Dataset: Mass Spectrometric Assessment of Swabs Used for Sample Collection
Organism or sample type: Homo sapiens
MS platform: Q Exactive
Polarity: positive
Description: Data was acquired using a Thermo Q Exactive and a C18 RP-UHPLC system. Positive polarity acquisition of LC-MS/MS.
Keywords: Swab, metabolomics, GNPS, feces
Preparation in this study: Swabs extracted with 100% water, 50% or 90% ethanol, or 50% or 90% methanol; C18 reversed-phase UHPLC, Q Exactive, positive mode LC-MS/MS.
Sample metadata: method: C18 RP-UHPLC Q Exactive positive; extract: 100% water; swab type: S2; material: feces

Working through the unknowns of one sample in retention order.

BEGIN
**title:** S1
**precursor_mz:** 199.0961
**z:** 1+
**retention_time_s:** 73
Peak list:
56.9654, Intensität 9;
74.0967, Intensität 60;
79.8695, Intensität 5;
89.9034, Intensität 5;
93.0700, Intensität 22 "C7H9+ (C3H6O4 lost)";
95.0491, Intensität 74 "C6H7O+ (C4H8O3 lost)";
99.0441, Intensität 5 "C5H7O2+ (C5H8O2 lost)";
100.0758, Intensität 26;
103.0548, Intensität 6 "C8H7+ (C2H8O4 lost)";
107.0856, Intensität 9 "C8H11+ (C2H4O4 lost)";
109.0651, Intensität 11 "C7H9O+ (C3H6O3 lost)";
111.0802, Intensität 7 "C7H11O+ (C3H4O3 lost)";
121.0651, Intensität 26 "C8H9O+ (C2H6O3 lost)";
135.0804, Intensität 13 "C9H11O+ (CH2O2 + H2O lost)";
137.0596, Intensität 10 "C8H9O2+ (C2H6O2 lost)";
139.0753, Intensität 11 "C8H11O2+ (C2H4O2 lost)";
140.0466, Intensität 38 "C7H8O3+•";
149.0597, Intensität 5 "C9H9O2+ (CH6O2 lost)";
153.0910, Intensität 29 "C9H13O2+ (CH2O2 lost)";
154.0866, Intensität 23;
154.1230, Intensität 19;
155.0699, Intensität 6 "C8H11O3+ (C2H4O lost)";
166.0632, Intensität 10 "C9H10O3+•";
176.9812, Intensität 9;
181.0857, Intensität 100 "C10H13O3+ (H2O lost)";
181.9150, Intensität 6;
199.0946, Intensität 12 "precursor"
END
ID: Ion C10H15O4+, likely [M+H]+ of C10H14O4; structure open. Likely class: Phenols. A better scan would help confirm this.

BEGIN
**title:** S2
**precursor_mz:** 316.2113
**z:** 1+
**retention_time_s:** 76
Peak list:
84.0809, Intensität 26 "C5H10N+";
87.0444, Intensität 6 "C4H7O2+";
91.0829, Intensität 5;
102.0917, Intensität 6 "C5H12NO+";
123.1166, Intensität 6 "C9H15+ (C7H15NO5 lost)";
126.9186, Intensität 5;
128.0709, Intensität 10 "C6H10NO2+ (C10H20O3 lost)";
130.0861, Intensität 10 "C6H12NO2+ (C10H18O3 lost)";
151.8410, Intensität 7;
159.0658, Intensität 14 "C7H11O4+ (C9H19NO lost)";
176.0918, Intensität 13 "C7H14NO4+ (C9H16O lost)";
216.1033, Intensität 13;
216.1228, Intensität 91 "C10H18NO4+ (C6H12O lost)";
316.2115, Intensität 100 "precursor"
END
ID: [M+H]+ of C16H29NO5; best candidate, uncertain: COC(=O)CCC(=O)OCCN1C(C)(C)CC(O)CC1(C)C.
Possible structures for C16H29NO5 [M+H]+ (probability): COC(=O)CCC(=O)OCCN1C(C)(C)CC(O)CC1(C)C: 61%; C=C(CC(=O)OC)OOCCN1C(C)(C)CC(O)CC1(C)C: 6%; COC(=O)CCC(=O)OCCN1C(C)(C)CCC(O)C1(C)C: 3%; not listed: 30%

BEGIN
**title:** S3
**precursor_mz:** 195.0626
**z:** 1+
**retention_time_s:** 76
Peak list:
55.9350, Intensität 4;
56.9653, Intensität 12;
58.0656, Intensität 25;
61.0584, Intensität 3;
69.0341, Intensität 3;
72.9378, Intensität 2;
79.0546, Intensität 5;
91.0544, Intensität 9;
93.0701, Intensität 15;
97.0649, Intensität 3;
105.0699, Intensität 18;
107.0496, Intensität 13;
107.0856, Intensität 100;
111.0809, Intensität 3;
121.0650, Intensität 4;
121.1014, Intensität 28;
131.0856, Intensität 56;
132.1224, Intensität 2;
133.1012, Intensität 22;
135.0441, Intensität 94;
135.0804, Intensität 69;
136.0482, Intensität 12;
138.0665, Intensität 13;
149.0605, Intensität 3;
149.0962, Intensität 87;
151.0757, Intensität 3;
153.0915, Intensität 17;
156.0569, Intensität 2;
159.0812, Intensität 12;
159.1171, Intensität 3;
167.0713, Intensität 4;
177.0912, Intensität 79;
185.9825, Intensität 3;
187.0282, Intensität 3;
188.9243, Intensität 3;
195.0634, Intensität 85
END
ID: Tentative composition C8H12NaO4+. A better scan would help confirm this.

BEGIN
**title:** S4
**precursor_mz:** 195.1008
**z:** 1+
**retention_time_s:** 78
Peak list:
55.9347, Intensität 2;
56.9652, Intensität 7;
58.0656, Intensität 16;
67.0544, Intensität 2;
70.9684, Intensität 1;
79.0544, Intensität 3 "C6H7+ (C5H8O3 lost)";
91.0543, Intensität 7 "C7H7+ (C4H8O3 lost)";
93.0699, Intensität 7 "C7H9+ (C4H6O3 lost)";
105.0701, Intensität 6 "C8H9+ (C3H6O3 lost)";
107.0489, Intensität 7 "C7H7O+ (C4H8O2 lost)";
107.0856, Intensität 38 "C8H11+ (C3H4O3 lost)";
109.0654, Intensität 2;
121.0648, Intensität 4 "C8H9O+ (C3H6O2 lost)";
121.1014, Intensität 16 "C9H13+ (C2H2O3 lost)";
131.0855, Intensität 22 "C10H11+ (CH2O2 + H2O lost)";
132.1654, Intensität 2;
132.1758, Intensität 1;
133.1014, Intensität 9 "C10H13+ (CH2O3 lost)";
135.0441, Intensität 60 "C8H7O2+ (C3H8O lost)";
135.0804, Intensität 32 "C9H11O+ (C2H4O2 lost)";
136.0470, Intensität 11;
137.0599, Intensität 2;
138.0661, Intensität 7;
149.0595, Intensität 3 "C9H9O2+ (C2H6O lost)";
149.0963, Intensität 43 "C10H13O+ (CH2O2 lost)";
151.0383, Intensität 2;
151.0751, Intensität 2;
153.0909, Intensität 8 "C9H13O2+ (C2H2O lost)";
159.0807, Intensität 2;
172.9530, Intensität 2;
177.0910, Intensität 33 "C11H13O2+ (H2O lost)";
183.0322, Intensität 2;
187.0276, Intensität 2;
192.9726, Intensität 2;
195.1011, Intensität 100 "precursor"
END
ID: Ion C11H15O3+, likely [M+H]+ of C11H14O3; structure open.
Possible structures for C11H14O3 [M+H]+ (probability): Galiellalactone, CC1C=C2C(=O)OC3CCC(C1)C23O: 19%; Dehydrololiolide, (R)-, CC1(C)CC(=O)CC2(C)OC(=O)C=C12: 6%; 4a,5-dimethyl-4,5,6,7-tetrahydroisochromene-1,3-dione, CC1CCC=C2C(=O)OC(=O)CC21C: 4%; 8-methyl-2-oxatricyclo[6.3.0.01,5]undecane-3,9-dione, CC12CCC3CC(=O)OC31CCC2=O: 3%; not listed: 68%

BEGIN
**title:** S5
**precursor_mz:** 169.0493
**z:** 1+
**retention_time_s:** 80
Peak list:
55.0547, Intensität 1;
56.9652, Intensität 2;
65.0391, Intensität 1;
68.9973, Intensität 2;
79.0544, Intensität 1;
81.0337, Intensität 8 "C5H5O+ (C3H4O3 lost)";
81.0700, Intensität 2;
83.0494, Intensität 4;
85.0285, Intensität 2;
95.0492, Intensität 1;
95.0856, Intensität 3;
97.0286, Intensität 1;
97.0652, Intensität 2;
98.0364, Intensität 2;
99.0077, Intensität 2;
105.0700, Intensität 1;
109.0285, Intensität 32 "C6H5O2+ (C2H4O2 lost)";
109.0648, Intensität 4;
111.0078, Intensität 4;
111.0442, Intensität 5 "C6H7O2+ (C2H2O2 lost)";
113.0595, Intensität 2;
123.0441, Intensität 2;
123.0805, Intensität 5;
124.0757, Intensität 1;
125.0600, Intensität 4 "C7H9O2+ (CO2 lost)";
126.0312, Intensität 22 "C6H6O3+•";
137.0236, Intensität 1;
141.0547, Intensität 100 "C7H9O3+ (CO lost)";
142.0582, Intensität 4;
151.0389, Intensität 1;
151.0755, Intensität 2;
154.0263, Intensität 6;
169.0497, Intensität 46 "precursor"
END
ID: Ion C8H9O4+, likely [M+H]+ of C8H8O4; structure open.
Possible structures for C8H8O4 [M+H]+ (probability): 2,6-Dimethoxyquinone, COC1=CC(=O)C=C(OC)C1=O: 30%; 2,5-Dimethoxy-1,4-benzoquinone, COC1=CC(=O)C(OC)=CC1=O: 17%; 4,5-dimethoxycyclohexa-3,5-diene-1,2-dione, COC1=CC(=O)C(=O)C=C1OC: 9%; 3,5-dimethoxycyclohexa-3,5-diene-1,2-dione, COC1=CC(=O)C(=O)C(OC)=C1: 5%; not listed: 39%

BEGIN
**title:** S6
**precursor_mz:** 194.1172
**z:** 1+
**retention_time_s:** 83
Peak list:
56.9653, Intensität 2;
58.0656, Intensität 18 "C3H8N+ (C8H8O2 lost)";
82.1002, Intensität 1;
91.0542, Intensität 2;
105.0696, Intensität 2;
107.0490, Intensität 4 "C7H7O+ (C4H9NO lost)";
107.0853, Intensität 2;
108.0150, Intensität 1;
119.0849, Intensität 1;
120.0810, Intensität 1;
121.1010, Intensität 2;
123.0441, Intensität 1;
131.0853, Intensität 1;
133.0649, Intensität 2;
133.1012, Intensität 1;
135.0441, Intensität 58 "C8H7O2+ (C3H9N lost)";
135.0806, Intensität 4 "C9H11O+ (C2H5NO lost)";
138.0663, Intensität 2;
139.0392, Intensität 1;
147.0807, Intensität 1;
149.0964, Intensität 7 "C10H13O+ (CH3NO lost)";
151.0753, Intensität 1;
165.1260, Intensität 1;
167.0694, Intensität 1;
170.9138, Intensität 5;
174.0255, Intensität 1;
176.0697, Intensität 1;
177.0912, Intensität 1;
188.9246, Intensität 15;
194.1176, Intensität 100 "precursor"
END
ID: [M]+ of C11H16NO2; a weak lead is (4-carboxyphenyl)methyl-trimethylazanium, C[N+](C)(C)Cc1ccc(C(=O)O)cc1 or something close to it.
Possible structures for C11H16NO2 [M]+ (probability): (4-carboxyphenyl)methyl-trimethylazanium, C[N+](C)(C)Cc1ccc(C(=O)O)cc1: 49%; (3-carboxyphenyl)methyl-trimethylazanium, C[N+](C)(C)Cc1cccc(C(=O)O)c1: 3%; not listed: 48%

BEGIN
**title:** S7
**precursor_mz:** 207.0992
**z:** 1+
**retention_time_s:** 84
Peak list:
57.0338, Intensität 3 "C3H5O+ (C7H11NaO2 lost)";
69.0339, Intensität 4 "C4H5O+ (C6H11NaO2 lost)";
71.0495, Intensität 4 "C4H7O+ (C6H9NaO2 lost)";
95.0853, Intensität 5 "C7H11+ (C3H5NaO3 lost)";
105.0699, Intensität 15 "C8H9+ (C2H7NaO3 lost)";
107.0855, Intensität 6 "C8H11+ (C2H5NaO3 lost)";
109.0650, Intensität 5 "C7H9O+ (C3H7NaO2 lost)";
119.0859, Intensität 8 "C9H11+ (CH5NaO3 lost)";
121.0651, Intensität 4 "C8H9O+ (C2H7NaO2 lost)";
123.0444, Intensität 9 "C7H7O2+ (C3H9NaO lost)";
131.0860, Intensität 5 "C10H11+ (H5NaO3 lost)";
147.0441, Intensität 9;
147.0806, Intensität 5 "C10H11O+ (H5NaO2 lost)";
147.1170, Intensität 5;
149.0600, Intensität 5;
149.0962, Intensität 47 "C10H13O+ (H3NaO2 lost)";
161.0600, Intensität 8;
161.0960, Intensität 16;
165.0919, Intensität 5 "C10H13O2+ (H3NaO lost)";
165.1278, Intensität 5;
189.0553, Intensität 6;
189.1270, Intensität 14;
207.0998, Intensität 100 "precursor"
END
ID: Tentative composition C10H16NaO3+.

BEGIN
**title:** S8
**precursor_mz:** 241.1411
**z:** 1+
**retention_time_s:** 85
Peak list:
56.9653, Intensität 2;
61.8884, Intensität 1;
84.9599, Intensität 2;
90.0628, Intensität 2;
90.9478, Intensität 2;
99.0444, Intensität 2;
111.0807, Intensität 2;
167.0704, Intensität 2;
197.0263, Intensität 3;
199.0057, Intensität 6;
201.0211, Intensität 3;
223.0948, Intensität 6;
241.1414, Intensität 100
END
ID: No confident match or formula.

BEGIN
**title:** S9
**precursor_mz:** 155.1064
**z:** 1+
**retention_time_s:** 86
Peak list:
56.9653, Intensität 5;
67.0546, Intensität 8 "C5H7+ (C4H8O2 lost)";
69.0702, Intensität 9 "C5H9+ (C4H6O2 lost)";
71.0495, Intensität 32 "C4H7O+ (C5H8O lost)";
72.9374, Intensität 20;
79.0544, Intensität 6 "C6H7+ (C3H8O2 lost)";
81.0337, Intensität 1;
81.0700, Intensität 6 "C6H9+ (C3H6O2 lost)";
85.0649, Intensität 16 "C5H9O+ (C4H6O lost)";
90.9477, Intensität 7;
93.0700, Intensität 18 "C7H9+ (C2H6O2 lost)";
95.0492, Intensität 17 "C6H7O+ (C3H8O lost)";
95.0856, Intensität 36 "C7H11+ (C2H4O2 lost)";
96.0890, Intensität 2;
97.0286, Intensität 3;
97.0648, Intensität 95 "C6H9O+ (C3H6O lost)";
98.0682, Intensität 3;
99.0441, Intensität 100 "C5H7O2+ (C4H8 lost)";
100.0477, Intensität 1;
107.0856, Intensität 5 "C8H11+ (CH4O2 lost)";
109.0285, Intensität 3;
109.0649, Intensität 16 "C7H9O+ (C2H6O lost)";
109.1013, Intensität 17 "C8H13+ (CH2O2 lost)";
111.0802, Intensität 6 "C7H11O+ (C2H4O lost)";
112.0156, Intensität 1;
113.9637, Intensität 32;
119.0858, Intensität 5 "C9H11+ (2 H2O lost)";
125.0960, Intensität 1;
127.0390, Intensität 31;
131.9743, Intensität 17;
132.9583, Intensität 2;
137.0593, Intensität 3;
137.0962, Intensität 21 "C9H13O+ (H2O lost)";
140.0351, Intensität 2;
140.0467, Intensität 7;
155.1067, Intensität 85 "precursor"
END
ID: Ion C9H15O2+, likely [M+H]+ of C9H14O2; structure open.

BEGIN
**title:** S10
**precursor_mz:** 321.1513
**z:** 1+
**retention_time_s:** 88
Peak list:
139.0397, Intensität 2;
303.1413, Intensität 100 "C12H24NaO7+ (H2O lost)";
304.1452, Intensität 3;
321.1534, Intensität 54 "precursor"
END
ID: Tentative composition C12H26NaO8+. A better scan would help confirm this.

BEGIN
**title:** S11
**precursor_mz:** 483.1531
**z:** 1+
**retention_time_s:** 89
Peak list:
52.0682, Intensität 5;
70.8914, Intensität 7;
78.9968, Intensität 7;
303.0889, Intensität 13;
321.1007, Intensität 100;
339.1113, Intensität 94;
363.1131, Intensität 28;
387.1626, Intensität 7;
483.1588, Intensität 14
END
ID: Losses from the precursor: C6H10O5 to 321.1007, C6H12O6 to 303.0889.

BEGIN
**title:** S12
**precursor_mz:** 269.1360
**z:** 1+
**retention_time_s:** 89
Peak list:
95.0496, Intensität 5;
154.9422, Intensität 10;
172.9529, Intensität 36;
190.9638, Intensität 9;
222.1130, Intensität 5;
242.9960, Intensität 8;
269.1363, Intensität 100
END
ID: Tentative composition C12H22NaO5+. Possibly formed in the source.

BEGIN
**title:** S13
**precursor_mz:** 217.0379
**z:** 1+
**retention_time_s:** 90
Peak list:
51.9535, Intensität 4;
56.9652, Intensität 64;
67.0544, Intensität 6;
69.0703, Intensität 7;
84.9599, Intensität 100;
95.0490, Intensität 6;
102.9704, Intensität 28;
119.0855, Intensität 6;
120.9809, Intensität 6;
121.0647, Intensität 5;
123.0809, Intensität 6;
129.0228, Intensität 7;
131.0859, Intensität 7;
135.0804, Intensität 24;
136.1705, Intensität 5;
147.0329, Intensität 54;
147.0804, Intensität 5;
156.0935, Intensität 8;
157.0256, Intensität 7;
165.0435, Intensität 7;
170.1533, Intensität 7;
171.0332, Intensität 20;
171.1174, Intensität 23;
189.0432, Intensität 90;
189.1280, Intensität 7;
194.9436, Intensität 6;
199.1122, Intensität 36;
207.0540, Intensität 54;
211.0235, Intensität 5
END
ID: Reads as calcium adduct ion (CaC7H13O5+).

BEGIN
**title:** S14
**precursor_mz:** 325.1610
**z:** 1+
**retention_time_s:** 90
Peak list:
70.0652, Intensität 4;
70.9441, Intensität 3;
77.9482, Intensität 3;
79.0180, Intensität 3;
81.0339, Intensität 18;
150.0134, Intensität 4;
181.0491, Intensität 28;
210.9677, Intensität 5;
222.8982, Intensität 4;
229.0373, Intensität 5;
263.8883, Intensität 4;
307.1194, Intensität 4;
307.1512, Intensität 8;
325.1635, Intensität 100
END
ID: Losses from the precursor: H2O to 307.1512. By mass alone: 81.0339 C5H5O+, 79.0180 C5H3O+, 70.0652 C4H8N+.

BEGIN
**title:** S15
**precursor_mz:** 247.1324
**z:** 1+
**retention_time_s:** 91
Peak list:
69.0338, Intensität 23 "C4H5O+ (C11H14O2 lost)";
83.0494, Intensität 17 "C5H7O+ (C10H12O2 lost)";
95.0494, Intensität 34 "C6H7O+ (C9H12O2 lost)";
105.0700, Intensität 39 "C8H9+ (C7H10O3 lost)";
109.0650, Intensität 23 "C7H9O+ (C8H10O2 lost)";
111.0441, Intensität 10 "C6H7O2+ (C9H12O lost)";
119.0852, Intensität 40 "C9H11+ (C6H8O3 lost)";
121.0648, Intensität 29 "C8H9O+ (C7H10O2 lost)";
123.0804, Intensität 42 "C8H11O+ (C7H8O2 lost)";
131.0858, Intensität 28 "C10H11+ (C5H8O3 lost)";
132.9584, Intensität 10;
135.0806, Intensität 10 "C9H11O+ (C6H8O2 lost)";
145.1013, Intensität 26 "C11H13+ (C4H6O3 lost)";
147.0807, Intensität 23 "C10H11O+ (C5H8O2 lost)";
149.0962, Intensität 9 "C10H13O+ (C5H6O2 lost)";
150.9691, Intensität 21;
156.0812, Intensität 61;
157.1015, Intensität 32 "C12H13+ (C3H6O3 lost)";
159.0809, Intensität 28 "C11H11O+ (C4H8O2 lost)";
159.1170, Intensität 28 "C12H15+ (C3H4O3 lost)";
161.0959, Intensität 17 "C11H13O+ (C4H6O2 lost)";
165.0914, Intensität 28 "C10H13O2+ (C5H6O lost)";
171.1171, Intensität 11 "C13H15+ (C2H4O3 lost)";
173.0961, Intensität 24 "C12H13O+ (C3H6O2 lost)";
173.1329, Intensität 24 "C13H17+ (C2H2O3 lost)";
175.1121, Intensität 19 "C12H15O+ (C3H4O2 lost)";
187.1115, Intensität 33 "C13H15O+ (C2H4O2 lost)";
189.0916, Intensität 18 "C12H13O2+ (C3H6O lost)";
199.1121, Intensität 25 "C14H15O+ (CH4O2 lost)";
201.1273, Intensität 38 "C14H17O+ (CH2O2 lost)";
203.1067, Intensität 16 "C13H15O2+ (C2H4O lost)";
211.1126, Intensität 18 "C15H15O+ (2 H2O lost)";
217.1228, Intensität 20 "C14H17O2+ (CH2O lost)";
229.1218, Intensität 50 "C15H17O2+ (H2O lost)";
230.0802, Intensität 10;
247.1320, Intensität 100 "precursor"
END
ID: Composition C15H19O3+; not identified further.

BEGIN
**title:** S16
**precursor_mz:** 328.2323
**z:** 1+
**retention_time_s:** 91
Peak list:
70.0657, Intensität 3;
89.0597, Intensität 100 "C4H9O2+";
133.0860, Intensität 50 "C6H13O3+ (C8H21NO4 lost)";
138.0616, Intensität 3;
141.1104, Intensität 3;
177.1124, Intensität 16 "C8H17O4+ (C6H17NO3 lost)";
209.0127, Intensität 8;
227.0232, Intensität 18;
239.1487, Intensität 4 "C10H23O6+ (C4H11NO lost)";
283.1753, Intensität 54 "C12H27O7+ (C2H7N lost)";
309.1648, Intensität 4
END
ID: [M+NH4]+ of C14H30O7; best candidate, uncertain: CCOCCOCCOCCOCCOCCOCCO. Likely class: Organooxygen compounds.
Possible structures for C14H30O7 [M+NH4]+ (probability): CCOCCOCCOCCOCCOCCOCCO: 61%; not listed: 39%
